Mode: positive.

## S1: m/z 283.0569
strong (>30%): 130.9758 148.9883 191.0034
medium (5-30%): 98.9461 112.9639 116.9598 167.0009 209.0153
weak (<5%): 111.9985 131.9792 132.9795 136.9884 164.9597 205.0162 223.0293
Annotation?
Likely inorganic or metal-containing ion. tR 0.6 min.

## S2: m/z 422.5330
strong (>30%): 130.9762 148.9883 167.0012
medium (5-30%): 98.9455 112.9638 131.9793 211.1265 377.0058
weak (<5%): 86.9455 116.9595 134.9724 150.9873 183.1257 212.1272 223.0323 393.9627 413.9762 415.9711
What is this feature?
Likely inorganic or metal-containing ion. tR 0.4 min.

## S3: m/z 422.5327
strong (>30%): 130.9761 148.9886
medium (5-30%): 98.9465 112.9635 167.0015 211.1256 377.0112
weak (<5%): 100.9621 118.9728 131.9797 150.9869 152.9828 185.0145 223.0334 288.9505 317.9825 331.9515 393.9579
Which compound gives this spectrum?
Likely inorganic or metal-containing ion. tR 0.3 min.

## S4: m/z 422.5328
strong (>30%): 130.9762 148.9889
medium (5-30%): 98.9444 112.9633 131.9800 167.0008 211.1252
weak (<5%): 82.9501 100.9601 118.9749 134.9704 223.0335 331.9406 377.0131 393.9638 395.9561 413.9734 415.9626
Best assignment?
Likely inorganic or metal-containing ion. tR 0.1 min.

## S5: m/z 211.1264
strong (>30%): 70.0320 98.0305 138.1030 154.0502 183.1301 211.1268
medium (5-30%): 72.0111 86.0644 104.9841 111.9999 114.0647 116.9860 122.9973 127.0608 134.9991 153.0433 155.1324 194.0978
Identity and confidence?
Mass differences fit CO to 183.1301. No formula scored well. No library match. tR 0.0 min.

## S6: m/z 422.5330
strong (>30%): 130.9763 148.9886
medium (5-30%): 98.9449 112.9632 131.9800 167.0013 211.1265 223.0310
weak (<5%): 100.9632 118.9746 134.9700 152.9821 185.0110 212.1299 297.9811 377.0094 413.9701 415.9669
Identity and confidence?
Likely inorganic or metal-containing ion. tR 0.1 min.

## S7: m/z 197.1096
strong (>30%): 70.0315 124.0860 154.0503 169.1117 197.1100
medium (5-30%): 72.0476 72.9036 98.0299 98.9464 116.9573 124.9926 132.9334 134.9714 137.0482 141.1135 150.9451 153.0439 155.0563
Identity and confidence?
No formula scored well. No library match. tR 0.1 min.

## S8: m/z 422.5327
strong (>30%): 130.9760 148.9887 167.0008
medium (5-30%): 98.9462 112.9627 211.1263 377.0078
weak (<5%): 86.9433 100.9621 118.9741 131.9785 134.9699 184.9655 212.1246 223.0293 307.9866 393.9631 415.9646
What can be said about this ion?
Likely inorganic or metal-containing ion. tR 0.4 min.

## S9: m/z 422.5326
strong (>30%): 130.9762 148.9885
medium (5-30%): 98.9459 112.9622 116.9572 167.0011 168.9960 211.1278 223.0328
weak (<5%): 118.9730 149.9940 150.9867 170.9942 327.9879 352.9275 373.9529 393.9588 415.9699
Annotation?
Likely inorganic or metal-containing ion. tR 0.0 min.

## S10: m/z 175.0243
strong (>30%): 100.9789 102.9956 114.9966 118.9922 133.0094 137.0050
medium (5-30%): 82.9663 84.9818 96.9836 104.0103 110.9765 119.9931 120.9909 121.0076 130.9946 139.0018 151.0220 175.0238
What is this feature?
Mass differences fit 2 H2O to 139.0018. No formula scored well. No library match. tR 0.2 min.

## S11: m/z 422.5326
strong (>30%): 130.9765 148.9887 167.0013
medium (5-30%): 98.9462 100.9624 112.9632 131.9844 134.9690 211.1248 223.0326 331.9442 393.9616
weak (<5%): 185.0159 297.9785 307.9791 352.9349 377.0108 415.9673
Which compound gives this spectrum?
Likely inorganic or metal-containing ion. tR 0.2 min.

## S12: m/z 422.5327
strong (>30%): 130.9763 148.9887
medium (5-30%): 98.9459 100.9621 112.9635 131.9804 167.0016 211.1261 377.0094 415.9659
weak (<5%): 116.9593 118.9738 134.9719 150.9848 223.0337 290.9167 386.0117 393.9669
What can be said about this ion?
Likely inorganic or metal-containing ion. tR 0.1 min.

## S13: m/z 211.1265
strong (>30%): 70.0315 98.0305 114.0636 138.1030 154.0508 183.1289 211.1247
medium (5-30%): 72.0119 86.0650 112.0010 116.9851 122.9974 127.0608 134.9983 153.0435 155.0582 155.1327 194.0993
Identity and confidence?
Mass differences fit NH3 to 194.0993. No formula scored well. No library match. tR 0.6 min.

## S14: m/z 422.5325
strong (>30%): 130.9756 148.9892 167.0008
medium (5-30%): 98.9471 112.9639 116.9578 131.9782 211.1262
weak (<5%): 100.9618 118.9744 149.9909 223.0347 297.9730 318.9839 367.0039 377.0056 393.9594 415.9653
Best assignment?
Likely inorganic or metal-containing ion. tR 0.2 min.

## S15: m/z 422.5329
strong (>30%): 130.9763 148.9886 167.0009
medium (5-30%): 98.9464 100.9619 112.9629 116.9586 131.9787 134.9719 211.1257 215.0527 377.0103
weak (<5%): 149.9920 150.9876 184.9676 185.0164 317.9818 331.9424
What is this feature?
Likely inorganic or metal-containing ion. tR 0.3 min.

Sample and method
Mass spectrometer: impact HD
This injection: run type: pooled QC
Dataset: Human Skin Microbiome Isolates
MassIVE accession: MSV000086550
